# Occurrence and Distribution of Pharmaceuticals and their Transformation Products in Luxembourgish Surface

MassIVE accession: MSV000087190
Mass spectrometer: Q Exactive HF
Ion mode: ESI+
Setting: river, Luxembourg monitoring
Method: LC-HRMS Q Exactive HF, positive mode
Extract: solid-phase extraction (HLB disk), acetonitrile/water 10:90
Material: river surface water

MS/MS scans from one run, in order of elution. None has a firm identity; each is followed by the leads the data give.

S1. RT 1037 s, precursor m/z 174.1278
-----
174.128 [1.00] (precursor)
160.013 [0.11]
132.081 [0.09] (C9H10N+ (C3H6 lost))
118.065 [0.03] (C8H8N+ (C4H8 lost))
159.105 [0.02] (C11H13N+•)
159.014 [0.02]
145.998 [0.01]
145.089 [0.01] (C10H11N+•)
146.097 [0.01] (C10H12N+ (C2H4 lost))
117.966 [0.01]
131.982 [0.01]
116.966 [0.01]
130.982 [0.01]
156.074 [0.01]
157.998 [0.01]
112.048 [0.01]
56.984 [0.01]
159.111 [0.01]
146.105 [0.01]
-----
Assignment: Ion C12H16N+, likely [M+H]+ of C12H15N; structure open. Estimated probability 0.75.
Candidates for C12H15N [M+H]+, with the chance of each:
  2,2,4-Trimethyl-1,2-dihydroquinoline, CC1=CC(C)(C)Nc2ccccc21 (25%)
  none of these (75%)

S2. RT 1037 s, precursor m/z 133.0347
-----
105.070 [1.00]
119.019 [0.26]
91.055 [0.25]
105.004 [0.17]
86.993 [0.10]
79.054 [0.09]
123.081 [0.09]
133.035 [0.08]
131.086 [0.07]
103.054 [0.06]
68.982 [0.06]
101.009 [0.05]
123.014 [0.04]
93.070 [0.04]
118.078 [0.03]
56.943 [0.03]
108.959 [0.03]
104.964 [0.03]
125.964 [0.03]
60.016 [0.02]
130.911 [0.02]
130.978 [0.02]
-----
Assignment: Reads as magnesium adduct ion (MgC3H9O4+). A better scan would help confirm this. Estimated probability 0.81.

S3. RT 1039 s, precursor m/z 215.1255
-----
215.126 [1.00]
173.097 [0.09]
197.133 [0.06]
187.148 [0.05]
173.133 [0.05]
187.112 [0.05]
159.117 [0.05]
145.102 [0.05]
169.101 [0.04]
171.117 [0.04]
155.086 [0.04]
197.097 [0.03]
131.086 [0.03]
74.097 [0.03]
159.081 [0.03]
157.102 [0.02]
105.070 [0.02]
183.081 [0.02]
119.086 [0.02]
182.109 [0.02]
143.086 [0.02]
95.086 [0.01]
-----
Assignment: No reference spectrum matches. No formula scored well. Low-mass fragments fit 74.097 C4H12N+.

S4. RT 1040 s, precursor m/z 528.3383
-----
131.071 [1.00] (C6H11O3+)
59.049 [0.68] (C3H7O+)
103.076 [0.19] (C5H11O2+)
528.339 [0.08] (precursor)
117.091 [0.08] (C6H13O2+)
175.133 [0.02]
-----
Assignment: Ion C24H50NO11+, likely [M+NH4]+ of C24H46O11; structure open. Estimated probability 0.88.

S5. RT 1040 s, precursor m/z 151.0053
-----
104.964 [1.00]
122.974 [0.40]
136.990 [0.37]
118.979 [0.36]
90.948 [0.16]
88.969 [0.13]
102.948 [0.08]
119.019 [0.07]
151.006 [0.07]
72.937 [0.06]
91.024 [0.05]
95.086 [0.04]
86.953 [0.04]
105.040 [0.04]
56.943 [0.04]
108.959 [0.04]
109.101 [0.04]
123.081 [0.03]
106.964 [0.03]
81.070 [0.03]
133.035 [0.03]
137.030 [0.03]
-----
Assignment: Reads as inorganic or metal-containing ion. Estimated probability 0.80.

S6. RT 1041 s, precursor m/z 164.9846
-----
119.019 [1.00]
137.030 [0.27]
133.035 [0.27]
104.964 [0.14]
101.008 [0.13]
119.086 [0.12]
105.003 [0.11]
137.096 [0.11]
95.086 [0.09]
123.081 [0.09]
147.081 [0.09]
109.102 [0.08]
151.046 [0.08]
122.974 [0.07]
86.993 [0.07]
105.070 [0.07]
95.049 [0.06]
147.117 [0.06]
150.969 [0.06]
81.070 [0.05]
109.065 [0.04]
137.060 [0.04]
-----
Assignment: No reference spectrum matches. No formula scored well. Losses from the precursor: C2H4O2 to 104.964.

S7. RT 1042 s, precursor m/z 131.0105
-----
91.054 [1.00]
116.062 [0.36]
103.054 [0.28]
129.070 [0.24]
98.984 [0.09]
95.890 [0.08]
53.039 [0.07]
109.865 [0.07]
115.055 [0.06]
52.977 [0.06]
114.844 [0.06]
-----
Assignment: Reads as inorganic or metal-containing ion. A better scan would help confirm this. Estimated probability 0.78.

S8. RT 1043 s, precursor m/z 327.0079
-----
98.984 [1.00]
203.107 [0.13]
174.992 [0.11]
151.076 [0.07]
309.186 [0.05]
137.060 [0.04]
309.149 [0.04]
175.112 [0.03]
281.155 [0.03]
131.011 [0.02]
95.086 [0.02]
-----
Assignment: Ion C9H19Cl3O4P+, likely [M+H]+ of C9H18Cl3O4P; structure open. Estimated probability 0.73.

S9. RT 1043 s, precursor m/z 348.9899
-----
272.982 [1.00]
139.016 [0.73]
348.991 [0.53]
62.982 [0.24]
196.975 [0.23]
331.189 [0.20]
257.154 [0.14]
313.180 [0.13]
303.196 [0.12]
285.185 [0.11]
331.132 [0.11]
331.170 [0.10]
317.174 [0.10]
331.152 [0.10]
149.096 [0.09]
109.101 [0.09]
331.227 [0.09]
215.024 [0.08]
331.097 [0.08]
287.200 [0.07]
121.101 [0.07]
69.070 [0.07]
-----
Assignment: Likely Tris(1-chloro-2-propyl)phosphate, CC(CCl)OP(=O)(OC(C)CCl)OC(C)CCl or a close isomer (C9H18Cl3O4P, [M+Na]+).

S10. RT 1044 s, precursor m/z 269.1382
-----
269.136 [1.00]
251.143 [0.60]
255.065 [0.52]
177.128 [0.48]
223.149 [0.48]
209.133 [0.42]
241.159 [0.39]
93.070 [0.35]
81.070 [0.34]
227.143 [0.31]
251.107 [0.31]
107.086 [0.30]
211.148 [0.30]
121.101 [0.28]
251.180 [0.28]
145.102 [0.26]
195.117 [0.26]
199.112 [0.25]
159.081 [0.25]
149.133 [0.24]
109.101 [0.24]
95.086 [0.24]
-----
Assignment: Ion formula probably C14H21O5+. A better scan would help confirm this.

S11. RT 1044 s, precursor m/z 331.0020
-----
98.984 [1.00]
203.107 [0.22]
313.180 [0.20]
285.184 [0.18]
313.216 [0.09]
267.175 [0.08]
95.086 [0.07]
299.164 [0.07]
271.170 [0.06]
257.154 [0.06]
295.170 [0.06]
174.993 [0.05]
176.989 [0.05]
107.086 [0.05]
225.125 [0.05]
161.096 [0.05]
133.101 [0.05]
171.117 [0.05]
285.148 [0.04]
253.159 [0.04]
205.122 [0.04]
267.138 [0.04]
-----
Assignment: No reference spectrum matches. No formula scored well. Low-mass fragments fit 107.086 C8H11+, 95.086 C7H11+.

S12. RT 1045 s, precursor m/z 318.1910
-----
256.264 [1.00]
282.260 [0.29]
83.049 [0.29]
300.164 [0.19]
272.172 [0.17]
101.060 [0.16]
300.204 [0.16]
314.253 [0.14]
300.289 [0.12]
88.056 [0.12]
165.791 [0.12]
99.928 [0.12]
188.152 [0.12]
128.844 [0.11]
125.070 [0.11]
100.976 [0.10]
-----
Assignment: Ion formula probably C15H28NO6+. This ion alone may not settle the call.

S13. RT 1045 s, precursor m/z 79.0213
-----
79.021 [1.00] (precursor)
63.998 [0.62]
61.011 [0.21] (C2H5S+ (H2O lost))
62.019 [0.05]
62.990 [0.02]
-----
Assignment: Best structure, with high confidence: Dimethyl sulfoxide, C[S+](C)[O-] (C2H6OS, [M+H]+). Estimated probability 0.90.
Candidates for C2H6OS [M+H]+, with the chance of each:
  Dimethyl sulfoxide, C[S+](C)[O-] (90%)
  none of these (10%)

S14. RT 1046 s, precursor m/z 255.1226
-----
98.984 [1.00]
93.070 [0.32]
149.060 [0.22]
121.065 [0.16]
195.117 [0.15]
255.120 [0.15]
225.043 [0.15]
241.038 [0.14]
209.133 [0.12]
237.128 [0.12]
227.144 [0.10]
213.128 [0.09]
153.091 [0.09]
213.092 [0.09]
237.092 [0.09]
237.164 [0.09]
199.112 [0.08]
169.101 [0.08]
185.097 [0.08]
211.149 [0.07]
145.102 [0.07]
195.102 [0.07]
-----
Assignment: The ion is C13H19O5+. A better scan would help confirm this.

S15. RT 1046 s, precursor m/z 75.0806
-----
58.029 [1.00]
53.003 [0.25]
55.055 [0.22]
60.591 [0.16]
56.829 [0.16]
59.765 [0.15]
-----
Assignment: Ion formula probably C4H11O+.

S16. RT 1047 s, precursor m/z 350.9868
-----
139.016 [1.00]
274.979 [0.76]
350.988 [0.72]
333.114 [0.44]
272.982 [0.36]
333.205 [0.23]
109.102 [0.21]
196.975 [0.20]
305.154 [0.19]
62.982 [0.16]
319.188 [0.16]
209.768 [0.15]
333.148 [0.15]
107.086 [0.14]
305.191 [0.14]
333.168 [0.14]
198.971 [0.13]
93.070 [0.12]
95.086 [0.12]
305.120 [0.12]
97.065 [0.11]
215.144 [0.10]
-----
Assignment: Ion formula probably C9H18Cl3NaO4P+. The selected precursor is its M+2 isotope peak.

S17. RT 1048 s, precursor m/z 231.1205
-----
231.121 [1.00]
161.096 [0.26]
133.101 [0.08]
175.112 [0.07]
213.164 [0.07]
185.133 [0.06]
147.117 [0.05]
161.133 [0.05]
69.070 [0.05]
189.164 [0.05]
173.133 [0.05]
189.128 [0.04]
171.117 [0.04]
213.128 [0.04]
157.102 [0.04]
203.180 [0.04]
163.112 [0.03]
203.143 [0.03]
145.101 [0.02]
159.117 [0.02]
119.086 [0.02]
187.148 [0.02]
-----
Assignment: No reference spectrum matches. No formula scored well. Low-mass fragments fit 173.133 C13H17+, 171.117 C13H15+, 159.117 C12H15+, 157.102 C12H13+, 147.117 C11H15+, 145.101 C11H13+, 133.101 C10H13+, 119.086 C9H11+, 69.070 C5H9+.

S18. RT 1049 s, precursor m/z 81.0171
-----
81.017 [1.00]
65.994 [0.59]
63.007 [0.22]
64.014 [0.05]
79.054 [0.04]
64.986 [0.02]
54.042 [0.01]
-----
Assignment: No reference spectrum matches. No formula scored well. Losses from the precursor: H2O to 63.007.

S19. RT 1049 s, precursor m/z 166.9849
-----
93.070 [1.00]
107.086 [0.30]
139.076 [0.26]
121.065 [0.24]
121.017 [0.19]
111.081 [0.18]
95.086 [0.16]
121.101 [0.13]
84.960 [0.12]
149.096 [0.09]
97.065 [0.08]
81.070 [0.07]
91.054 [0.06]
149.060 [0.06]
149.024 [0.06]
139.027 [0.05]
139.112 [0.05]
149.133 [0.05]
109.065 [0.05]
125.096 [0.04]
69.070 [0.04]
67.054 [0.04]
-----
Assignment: Reads as inorganic or metal-containing ion. A better scan would help confirm this. Estimated probability 0.78.

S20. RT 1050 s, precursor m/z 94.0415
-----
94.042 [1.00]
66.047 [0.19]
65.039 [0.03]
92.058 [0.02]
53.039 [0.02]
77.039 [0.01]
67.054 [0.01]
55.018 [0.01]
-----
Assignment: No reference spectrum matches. No formula scored well. Losses from the precursor: CO to 66.047. Low-mass fragments fit 77.039 C6H5+, 65.039 C5H5+, 53.039 C4H5+.

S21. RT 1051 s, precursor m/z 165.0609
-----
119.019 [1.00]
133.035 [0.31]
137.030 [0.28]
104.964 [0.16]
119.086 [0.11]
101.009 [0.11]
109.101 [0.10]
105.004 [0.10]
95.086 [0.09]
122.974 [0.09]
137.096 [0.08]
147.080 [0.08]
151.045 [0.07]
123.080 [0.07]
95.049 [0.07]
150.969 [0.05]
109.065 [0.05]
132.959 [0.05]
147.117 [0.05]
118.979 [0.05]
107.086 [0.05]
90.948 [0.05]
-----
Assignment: Reads as magnesium adduct ion (MgC4H13O5+). Estimated probability 0.79.

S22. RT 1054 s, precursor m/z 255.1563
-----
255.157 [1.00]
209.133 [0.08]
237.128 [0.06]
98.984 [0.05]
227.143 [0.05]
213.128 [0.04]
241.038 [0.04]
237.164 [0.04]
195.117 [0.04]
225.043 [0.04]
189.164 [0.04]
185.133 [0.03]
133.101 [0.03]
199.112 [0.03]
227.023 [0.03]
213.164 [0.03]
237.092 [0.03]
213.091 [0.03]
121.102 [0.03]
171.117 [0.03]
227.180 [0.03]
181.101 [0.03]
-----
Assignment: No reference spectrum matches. No formula scored well.
